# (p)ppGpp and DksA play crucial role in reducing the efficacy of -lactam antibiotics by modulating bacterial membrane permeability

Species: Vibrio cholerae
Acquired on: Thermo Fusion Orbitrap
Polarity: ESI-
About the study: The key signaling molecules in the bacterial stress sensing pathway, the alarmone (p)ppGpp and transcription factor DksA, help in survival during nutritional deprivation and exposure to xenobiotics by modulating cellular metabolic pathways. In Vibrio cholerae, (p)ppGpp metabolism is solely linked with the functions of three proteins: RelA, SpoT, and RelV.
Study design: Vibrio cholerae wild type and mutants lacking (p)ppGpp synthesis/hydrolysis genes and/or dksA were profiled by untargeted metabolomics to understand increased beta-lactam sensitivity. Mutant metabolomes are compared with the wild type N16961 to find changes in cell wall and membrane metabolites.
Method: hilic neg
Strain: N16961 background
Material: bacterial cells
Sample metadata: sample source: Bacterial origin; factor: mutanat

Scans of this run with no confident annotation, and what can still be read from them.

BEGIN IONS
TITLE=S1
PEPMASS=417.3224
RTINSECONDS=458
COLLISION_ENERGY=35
59.014 100 C2H3O2-
75.986 7
76.879 6
95.085 6
95.889 7
150.002 14
218.241 9
339.801 9
389.860 7
END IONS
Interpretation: Best ion formula, uncertain: C23H45O6-.

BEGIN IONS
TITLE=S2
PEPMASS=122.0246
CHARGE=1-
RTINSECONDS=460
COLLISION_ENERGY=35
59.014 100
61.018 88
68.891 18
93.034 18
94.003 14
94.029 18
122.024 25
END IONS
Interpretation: Ion C6H4NO2-, likely [M-H]- of C6H5NO2; structure open.

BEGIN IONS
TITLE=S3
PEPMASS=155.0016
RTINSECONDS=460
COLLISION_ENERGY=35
59.014 100 C2H3O2- loss of CH4O3S
76.970 3
78.958 2
94.980 1
END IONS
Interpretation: Best ion formula, uncertain: C3H7O5S-. The call may need more than this one scan.
Chance of each structure for C3H8O5S [M-H]-: LLQ, O=S(=O)(O)CC(O)CO 0.45 | 2,2-dihydroxypropane-1-sulfonic acid, CC(O)(O)CS(=O)(=O)O 0.03 | other 0.52

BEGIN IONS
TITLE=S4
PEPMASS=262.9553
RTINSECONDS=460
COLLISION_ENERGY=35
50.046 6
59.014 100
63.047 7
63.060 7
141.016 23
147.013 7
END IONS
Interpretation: Likely salt cluster ion: C4H6O8ClNa2-. A better scan would help confirm this.

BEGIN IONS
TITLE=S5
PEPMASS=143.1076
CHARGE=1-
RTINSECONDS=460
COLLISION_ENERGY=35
59.014 100 C2H3O2- loss of C6H12
60.993 3
61.018 7
80.916 4
83.050 2
85.885 1
92.019 2
95.038 1
99.006 5
125.942 1
143.107 22 C8H15O2- precursor
END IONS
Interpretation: Ion C8H15O2-, likely [M-H]- of C8H16O2; structure open. A better scan would help confirm this.
Chance of each structure for C8H16O2 [M-H]-: octanoate, CCCCCCCC(=O)O 0.27 | Hexyl acetate, CCCCCCOC(C)=O 0.03 | other 0.70

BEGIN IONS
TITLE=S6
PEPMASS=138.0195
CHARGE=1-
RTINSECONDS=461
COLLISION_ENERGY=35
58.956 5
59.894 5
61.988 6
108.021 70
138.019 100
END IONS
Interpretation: Ion C6H4NO3-, likely [M-H]- of C6H5NO3; structure open.

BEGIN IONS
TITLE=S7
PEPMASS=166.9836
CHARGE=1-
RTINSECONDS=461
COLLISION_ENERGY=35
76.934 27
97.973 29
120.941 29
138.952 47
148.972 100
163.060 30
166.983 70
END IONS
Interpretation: Likely inorganic or metal-containing ion. A better scan would help confirm this.

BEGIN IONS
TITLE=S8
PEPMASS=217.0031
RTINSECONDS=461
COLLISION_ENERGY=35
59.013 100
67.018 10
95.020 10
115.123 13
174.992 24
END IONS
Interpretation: Precursor loses C2H2O to 174.992.

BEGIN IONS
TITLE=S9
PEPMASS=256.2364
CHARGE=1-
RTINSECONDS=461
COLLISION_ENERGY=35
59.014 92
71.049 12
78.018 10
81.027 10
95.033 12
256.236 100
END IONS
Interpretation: Ion C16H31O2-, likely [M-H]- of C16H32O2; structure open. What was isolated is the M+1 isotope of that ion.

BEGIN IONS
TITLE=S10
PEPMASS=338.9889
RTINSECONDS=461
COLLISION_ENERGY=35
59.013 24 C2H3O2-
78.959 60 O3P-
96.969 100 H2O4P-
116.972 11
118.969 11
135.922 9
176.935 12
201.959 9
246.923 8
299.116 8
308.850 8
END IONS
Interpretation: Ion C6H13O12P2-, likely [M-H]- of C6H14O12P2; structure open. Class: Organooxygen compounds.
Chance of each structure for C6H14O12P2 [M-H]-: 1,6-di-O-phosphono-fructose, O=C(COP(=O)(O)O)C(O)C(O)C(O)COP(=O)(O)O 0.23 | Fosfructose, O=P(O)(O)OCC1OC(O)(COP(=O)(O)O)C(O)C1O 0.11 | Glucose-1,6-diphosphate, O=P(O)(O)OCC1OC(OP(=O)(O)O)C(O)C(O)C1O 0.09 | Fructose 2,6-bisphosphate, O=P(O)(O)OCC1OC(CO)(OP(=O)(O)O)C(O)C1O 0.05 | other 0.52

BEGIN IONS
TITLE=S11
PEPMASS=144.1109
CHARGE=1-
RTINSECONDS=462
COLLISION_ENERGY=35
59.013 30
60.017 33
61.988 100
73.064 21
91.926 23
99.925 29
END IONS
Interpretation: Best ion formula, uncertain: C8H15O2-. What was isolated is the M+1 isotope of that ion.

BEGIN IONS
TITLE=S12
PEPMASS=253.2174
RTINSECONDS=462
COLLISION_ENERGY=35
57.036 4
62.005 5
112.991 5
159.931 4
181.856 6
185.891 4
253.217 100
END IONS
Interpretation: Best ion formula, uncertain: C16H29O2-.

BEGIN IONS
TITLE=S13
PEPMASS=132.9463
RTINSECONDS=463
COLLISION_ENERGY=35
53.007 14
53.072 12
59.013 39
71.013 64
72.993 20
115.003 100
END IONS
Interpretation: Unknown. The spectrum may be mixed.

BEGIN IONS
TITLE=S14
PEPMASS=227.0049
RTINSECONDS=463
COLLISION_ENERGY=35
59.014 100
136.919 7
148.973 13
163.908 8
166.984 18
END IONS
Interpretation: No confident match or formula. The spectrum may be mixed.

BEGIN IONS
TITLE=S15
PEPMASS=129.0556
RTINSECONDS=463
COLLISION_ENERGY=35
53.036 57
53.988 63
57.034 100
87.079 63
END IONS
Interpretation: Composition C6H9O3-; not identified further. Some main peaks are unassigned, so the spectrum may be mixed.

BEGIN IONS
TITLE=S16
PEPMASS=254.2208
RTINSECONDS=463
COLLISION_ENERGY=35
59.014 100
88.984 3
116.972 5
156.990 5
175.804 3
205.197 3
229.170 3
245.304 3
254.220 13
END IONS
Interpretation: Best ion formula, uncertain: C16H29O2-. What was isolated is the M+1 isotope of that ion. The spectrum may be mixed.

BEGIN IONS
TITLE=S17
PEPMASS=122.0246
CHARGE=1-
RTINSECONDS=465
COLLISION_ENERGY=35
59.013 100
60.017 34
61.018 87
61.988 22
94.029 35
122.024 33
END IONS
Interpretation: Best ion formula, uncertain: C6H4NO2-.

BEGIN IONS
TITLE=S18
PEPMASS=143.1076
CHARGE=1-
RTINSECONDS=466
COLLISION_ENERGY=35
59.014 100 C2H3O2- loss of C6H12
60.993 2
61.018 3
80.916 2
83.074 2
88.927 1
99.006 5
129.131 2
138.985 2
143.107 25 C8H15O2- precursor
END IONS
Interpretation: Ion C8H15O2-, likely [M-H]- of C8H16O2; structure open. A better scan would help confirm this.
Chance of each structure for C8H16O2 [M-H]-: octanoate, CCCCCCCC(=O)O 0.27 | Hexyl acetate, CCCCCCOC(C)=O 0.03 | other 0.70

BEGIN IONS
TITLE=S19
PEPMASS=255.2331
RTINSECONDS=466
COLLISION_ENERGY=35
59.014 66 C2H3O2- loss of C14H28
69.043 2
116.972 6
125.128 2
137.939 2
156.990 2
255.233 100 C16H31O2- precursor
END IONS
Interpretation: Ion C16H31O2-, likely [M-H]- of C16H32O2; structure open.
Chance of each structure for C16H32O2 [M-H]-: Palmitic acid, CCCCCCCCCCCCCCCC(=O)O 0.35 | Tetradecyl acetate, CCCCCCCCCCCCCCOC(C)=O 0.11 | other 0.54
